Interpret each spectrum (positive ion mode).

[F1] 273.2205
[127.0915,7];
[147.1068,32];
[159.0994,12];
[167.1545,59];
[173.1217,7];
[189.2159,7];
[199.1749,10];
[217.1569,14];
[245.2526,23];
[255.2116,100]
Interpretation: The ion is C19H29O+. A better scan would help confirm this. Some main peaks are unassigned, so the spectrum may be mixed. It comes off at 1137 s.

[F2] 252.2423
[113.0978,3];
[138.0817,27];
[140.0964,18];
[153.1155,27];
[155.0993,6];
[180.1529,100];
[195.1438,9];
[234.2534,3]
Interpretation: The ion is C15H30N3+. A better scan would help confirm this. Some main peaks are unassigned, so the spectrum may be mixed. It comes off at 1220 s.

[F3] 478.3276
[95.0855,3] <C7H11+>;
[124.9996,24] <C2H6O4P+>;
[163.0152,36] <C5H8O4P+>;
[181.0257,12] <C5H10O5P+>;
[184.0730,10] <C5H15NO4P+>;
[239.2365,2] <C16H31O+>;
[283.2628,4] <C18H35O2+>;
[419.2550,36] <C21H40O6P+ (C3H9N lost)>;
[420.2583,11];
[478.3285,100] <C24H49NO6P+ (precursor)>
Interpretation: Probably LPC O-16:2, C24H48NO6P, as [M+H]+. It comes off at 1214 s.

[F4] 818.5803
[133.0854,11] <C6H13O3+>;
[177.1114,2];
[255.2308,100] <C16H31O2+>
Interpretation: Likely CCCCCCCCCCCCCC(=O)OCCOCCOCCOCCOCCOCCOCCOCCOCCOCCOCCOCCOCCO or a close isomer (C40H80O15, [M+NH4]+). Likely class: Fatty Acyls. It comes off at 1170 s.
Chance of each structure for C40H80O15 [M+NH4]+: 77% CCCCCCCCCCCCCC(=O)OCCOCCOCCOCCOCCOCCOCCOCCOCCOCCOCCOCCOCCO; 23% something else

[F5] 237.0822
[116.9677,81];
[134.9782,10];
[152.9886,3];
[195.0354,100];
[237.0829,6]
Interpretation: Likely calcium adduct ion: CaC8H21O3S+. It comes off at 1177 s.

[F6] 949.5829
[251.0231,6] <C8H13O5P2+>;
[307.1146,14];
[363.1760,53];
[419.2675,58];
[475.3414,100] <C29H47O5+>
Interpretation: Best ion formula, uncertain: C56H87O8P2+. A better scan would help confirm this. It comes off at 1166 s.
Chance of each structure for C28H43O4P [2M+H]+: 29% bis(2,4-ditert-butylphenyl) hydrogen phosphate, CC(C)(C)c1ccc(OP(=O)(O)Oc2ccc(C(C)(C)C)cc2C(C)(C)C)c(C(C)(C)C)c1; 3% bis(2,6-ditert-butylphenyl) hydrogen phosphate, CC(C)(C)c1cccc(C(C)(C)C)c1OP(=O)(O)Oc1c(C(C)(C)C)cccc1C(C)(C)C; 68% something else

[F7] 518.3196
[104.1069,56] <C5H14NO+>;
[146.9815,8] <C2H5NaO4P+>;
[313.2730,5] <C19H37O3+>;
[459.2470,100] <C21H41NaO7P+ (C3H9N lost)>;
[518.3207,10] <C24H50NNaO7P+ (precursor)>
Interpretation: Probably LPC 16:0, C24H50NO7P, as [M+Na]+. It comes off at 1203 s.

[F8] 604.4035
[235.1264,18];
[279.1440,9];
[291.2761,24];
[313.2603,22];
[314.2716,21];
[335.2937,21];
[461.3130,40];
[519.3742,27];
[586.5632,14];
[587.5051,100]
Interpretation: Best ion formula, uncertain: C31H58NO10+. A better scan would help confirm this. Some main peaks are unassigned, so the spectrum may be mixed. It comes off at 1153 s.

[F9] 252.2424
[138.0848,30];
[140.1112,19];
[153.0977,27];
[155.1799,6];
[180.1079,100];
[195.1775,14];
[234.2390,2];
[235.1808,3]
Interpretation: The ion is C15H30N3+. A better scan would help confirm this. Some main peaks are unassigned, so the spectrum may be mixed. It comes off at 1129 s.

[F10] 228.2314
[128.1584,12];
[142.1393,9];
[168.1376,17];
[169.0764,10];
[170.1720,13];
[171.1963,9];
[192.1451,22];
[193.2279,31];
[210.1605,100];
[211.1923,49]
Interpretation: Best ion formula, uncertain: C14H30NO+. Some main peaks are unassigned, so the spectrum may be mixed. It comes off at 1179 s.

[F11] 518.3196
[95.0852,3];
[104.1066,2];
[109.1008,3];
[146.9812,100] <C2H5NaO4P+>;
[239.2360,2];
[257.2462,5] <C16H33O2+>;
[313.2726,80] <C19H37O3+>;
[459.2463,25] <C21H41NaO7P+ (C3H9N lost)>
Interpretation: A weak lead: LPC 16:0, C24H50NO7P, [M+Na]+. It comes off at 1141 s.

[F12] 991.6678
[478.3701,17];
[496.3961,100] <C29H54NO5+>;
[497.3376,2];
[510.3847,8];
[599.4951,34] <C34H67N2O6+>
Interpretation: The ion is C48H101N2O14P2+. A better scan would help confirm this. It comes off at 1199 s.

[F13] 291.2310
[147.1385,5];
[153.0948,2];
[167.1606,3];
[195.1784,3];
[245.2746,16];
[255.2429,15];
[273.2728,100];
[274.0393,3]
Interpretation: The ion is C19H31O2+. A better scan would help confirm this. Some main peaks are unassigned, so the spectrum may be mixed. It comes off at 1140 s.

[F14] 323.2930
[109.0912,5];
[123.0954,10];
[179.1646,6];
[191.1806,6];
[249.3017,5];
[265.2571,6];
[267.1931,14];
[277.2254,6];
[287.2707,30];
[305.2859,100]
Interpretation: Best ion formula, uncertain: C21H39O2+. It comes off at 1162 s.

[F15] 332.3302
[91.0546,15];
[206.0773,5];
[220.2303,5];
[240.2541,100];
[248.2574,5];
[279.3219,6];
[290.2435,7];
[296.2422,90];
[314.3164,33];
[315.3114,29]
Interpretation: Best ion formula, uncertain: C23H42N+. A better scan would help confirm this. It comes off at 1147 s.

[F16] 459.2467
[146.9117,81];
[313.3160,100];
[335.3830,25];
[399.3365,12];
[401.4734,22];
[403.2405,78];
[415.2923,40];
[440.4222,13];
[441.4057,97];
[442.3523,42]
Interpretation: Best ion formula, uncertain: C21H41NaO7P+. A better scan would help confirm this. Some main peaks are unassigned, so the spectrum may be mixed. It comes off at 1202 s.

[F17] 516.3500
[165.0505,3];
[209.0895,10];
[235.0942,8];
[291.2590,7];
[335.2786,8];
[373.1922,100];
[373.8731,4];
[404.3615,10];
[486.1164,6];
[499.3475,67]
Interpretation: The ion is C27H50NO8+. A better scan would help confirm this. Some main peaks are unassigned, so the spectrum may be mixed. It comes off at 1207 s.

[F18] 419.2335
[109.1012,7] <C8H13+>;
[123.0801,9] <C8H11O+>;
[135.0802,6] <C9H11O+>;
[149.0595,4];
[251.0461,33] <C12H12O4P+>;
[264.2678,4];
[307.1085,100] <C16H20O4P+>;
[331.2948,8];
[363.1710,92] <C20H28O4P+ (C4H8 lost)>;
[401.3034,12]
Interpretation: Best ion formula, uncertain: C24H36O4P+. Possibly formed in the source. It comes off at 1140 s.

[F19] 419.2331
[123.0800,3];
[251.0460,31] <C12H12O4P+>;
[307.1083,100] <C16H20O4P+>;
[363.1707,93] <C20H28O4P+ (C4H8 lost)>
Interpretation: Tentatively CC(C)(C)c1ccc(OP(=O)(O)Oc2ccccc2C(C)(C)C)c(C(C)(C)C)c1 or a related isomer (C24H35O4P, [M+H]+). Likely class: Organic phosphoric acids and derivatives. It comes off at 1235 s.
Chance of each structure for C24H35O4P [M+H]+: 11% CC(C)(C)c1ccc(OP(=O)(O)Oc2ccccc2C(C)(C)C)c(C(C)(C)C)c1; 5% CC(C)(C)c1ccc(OP(=O)(O)Oc2ccc(C(C)(C)C)cc2C(C)(C)C)cc1 (in silico); 84% something else

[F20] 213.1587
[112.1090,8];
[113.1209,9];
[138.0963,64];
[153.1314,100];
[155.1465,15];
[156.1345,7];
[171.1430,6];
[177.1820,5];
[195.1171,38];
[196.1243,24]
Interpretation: Best ion formula, uncertain: C11H21N2O2+. Some main peaks are unassigned, so the spectrum may be mixed. It comes off at 1185 s.

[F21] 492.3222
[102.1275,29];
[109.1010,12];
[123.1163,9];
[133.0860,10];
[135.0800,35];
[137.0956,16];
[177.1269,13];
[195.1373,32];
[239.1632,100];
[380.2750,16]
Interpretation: Best ion formula, uncertain: C28H47NO4P+. A better scan would help confirm this. It comes off at 1135 s.

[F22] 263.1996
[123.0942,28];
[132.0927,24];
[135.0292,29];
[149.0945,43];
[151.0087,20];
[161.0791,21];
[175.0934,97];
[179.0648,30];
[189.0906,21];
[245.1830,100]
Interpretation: The ion is C17H27O2+. A better scan would help confirm this. Some main peaks are unassigned, so the spectrum may be mixed. It comes off at 1208 s.

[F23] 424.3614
[111.1166,5] <C8H15+>;
[133.0854,100];
[151.0957,10] <C6H15O4+>;
[177.1114,22];
[195.1219,6] <C8H19O5+>;
[239.1480,35] <C10H23O6+>;
[252.2674,14];
[257.2474,4];
[270.2780,7];
[407.3351,15] <C22H47O6+ (NH3 lost)>
Interpretation: Likely Laureth-5, CCCCCCCCCCCCOCCOCCOCCOCCOCCO or a close isomer (C22H46O6, [M+NH4]+). Likely class: Organooxygen compounds. It comes off at 1212 s.
Chance of each structure for C22H46O6 [M+NH4]+: 77% Laureth-5, CCCCCCCCCCCCOCCOCCOCCOCCOCCO; 23% something else

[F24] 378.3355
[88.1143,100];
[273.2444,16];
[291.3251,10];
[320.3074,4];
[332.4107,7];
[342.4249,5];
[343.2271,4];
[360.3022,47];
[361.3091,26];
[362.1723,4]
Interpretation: Best ion formula, uncertain: C24H44NO2+. Some main peaks are unassigned, so the spectrum may be mixed. It comes off at 1146 s.

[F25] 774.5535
[133.0855,11] <C6H13O3+>;
[177.1115,2];
[255.2309,100] <C16H31O2+>
Interpretation: Tentatively CCCCCCCCCCCCCC(=O)OCCOCCOCCOCCOCCOCCOCCOCCOCCOCCOCCOCCO or a related isomer (C38H76O14, [M+NH4]+). It comes off at 1188 s.
Chance of each structure for C38H76O14 [M+NH4]+: 51% CCCCCCCCCCCCCC(=O)OCCOCCOCCOCCOCCOCCOCCOCCOCCOCCOCCOCCO; 49% something else

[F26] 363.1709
[251.0461,100] <C12H12O4P+>;
[307.1084,82] <C16H20O4P+ (C4H8 lost)>;
[363.1707,19] <C20H28O4P+ (precursor)>
Interpretation: Ion C20H28O4P+, likely [M+H]+ of C20H27O4P; structure open. Likely class: Organic phosphoric acids and derivatives. It comes off at 1148 s.
Chance of each structure for C20H27O4P [M+H]+: 28% bis(4-tert-butylphenyl) hydrogen phosphate, CC(C)(C)c1ccc(OP(=O)(O)Oc2ccc(C(C)(C)C)cc2)cc1; 8% bis(2-tert-butylphenyl) hydrogen phosphate, CC(C)(C)c1ccccc1OP(=O)(O)Oc1ccccc1C(C)(C)C; 64% something else

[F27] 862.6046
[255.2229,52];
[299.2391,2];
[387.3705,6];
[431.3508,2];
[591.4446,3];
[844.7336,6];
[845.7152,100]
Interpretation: Best ion formula, uncertain: C42H88NO16+. A better scan would help confirm this. Some main peaks are unassigned, so the spectrum may be mixed. It comes off at 1161 s.

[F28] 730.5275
[133.0855,11] <C6H13O3+>;
[177.1115,2];
[255.2309,100] <C16H31O2+>
Interpretation: Likely CCCCCCCCCCCCCC(=O)OCCOCCOCCOCCOCCOCCOCCOCCOCCOCCOCCO or a close isomer (C36H72O13, [M+NH4]+). Likely class: Fatty Acyls. It comes off at 1200 s.
Chance of each structure for C36H72O13 [M+NH4]+: 76% CCCCCCCCCCCCCC(=O)OCCOCCOCCOCCOCCOCCOCCOCCOCCOCCOCCO; 24% something else

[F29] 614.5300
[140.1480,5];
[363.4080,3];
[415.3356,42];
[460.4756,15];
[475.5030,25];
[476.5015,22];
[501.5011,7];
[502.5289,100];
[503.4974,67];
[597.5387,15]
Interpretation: Likely inorganic or metal-containing ion. It comes off at 1224 s.

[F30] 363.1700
[133.0856,4];
[195.1222,3];
[251.0462,58] <C12H12O4P+>;
[307.1085,100] <C16H20O4P+ (C4H8 lost)>;
[363.1709,52] <C20H28O4P+ (precursor)>
Interpretation: Ion C20H28O4P+, likely [M+H]+ of C20H27O4P; structure open. It comes off at 1237 s.
Chance of each structure for C20H27O4P [M+H]+: 28% bis(4-tert-butylphenyl) hydrogen phosphate, CC(C)(C)c1ccc(OP(=O)(O)Oc2ccc(C(C)(C)C)cc2)cc1; 8% bis(2-tert-butylphenyl) hydrogen phosphate, CC(C)(C)c1ccccc1OP(=O)(O)Oc1ccccc1C(C)(C)C; 64% something else

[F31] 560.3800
[103.0387,100] <C4H7O3+>;
[121.0644,12] <C8H9O+>;
[133.0854,8] <C6H13O3+>;
[147.0647,9] <C6H11O4+>;
[165.0905,21] <C10H13O2+>;
[209.1163,9] <C12H17O3+>;
[235.1169,8] <C10H19O6+>;
[247.2047,13] <C17H27O+>;
[291.2309,27] <C19H31O2+>;
[560.3789,6] <C29H54NO9+ (precursor)>
Interpretation: Tentatively CCCCCCCCCc1ccc(OCCOCCOCCOCCOCCOCCOCC(=O)O)cc1 or a related isomer (C29H50O9, [M+NH4]+). It comes off at 1181 s.
Chance of each structure for C29H50O9 [M+NH4]+: 20% CCCCCCCCCc1ccc(OCCOCCOCCOCCOCCOCCOCC(=O)O)cc1; 6% CCC(C)CCC(CC)c1ccc(OCCOCCOCCOCCOCCOCCOCC(=O)O)cc1; 74% something else

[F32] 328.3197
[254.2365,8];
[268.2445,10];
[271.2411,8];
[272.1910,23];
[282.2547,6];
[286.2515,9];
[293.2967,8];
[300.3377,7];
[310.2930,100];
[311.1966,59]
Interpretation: Best ion formula, uncertain: C20H42NO2+. Some main peaks are unassigned, so the spectrum may be mixed. It comes off at 1181 s.

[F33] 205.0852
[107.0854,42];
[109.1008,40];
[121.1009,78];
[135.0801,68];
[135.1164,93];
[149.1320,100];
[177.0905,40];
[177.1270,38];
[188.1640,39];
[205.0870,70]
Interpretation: The ion is C12H13O3+. It comes off at 1193 s.

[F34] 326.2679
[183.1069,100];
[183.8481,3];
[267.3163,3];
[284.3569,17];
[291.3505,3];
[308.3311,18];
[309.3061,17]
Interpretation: Best ion formula, uncertain: C19H36NO3+. A better scan would help confirm this. Some main peaks are unassigned, so the spectrum may be mixed. It comes off at 1152 s.

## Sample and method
Source: Homo sapiens
Mass spectrometer: LTQ Orbitrap Velos
Study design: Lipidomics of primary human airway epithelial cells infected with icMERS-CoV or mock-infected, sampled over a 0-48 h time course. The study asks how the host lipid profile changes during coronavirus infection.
Material: primary human airway epithelial cells
Treatment: icMERS-CoV infection
Method: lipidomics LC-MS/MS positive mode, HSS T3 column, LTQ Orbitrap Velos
Time: 24 h
Study: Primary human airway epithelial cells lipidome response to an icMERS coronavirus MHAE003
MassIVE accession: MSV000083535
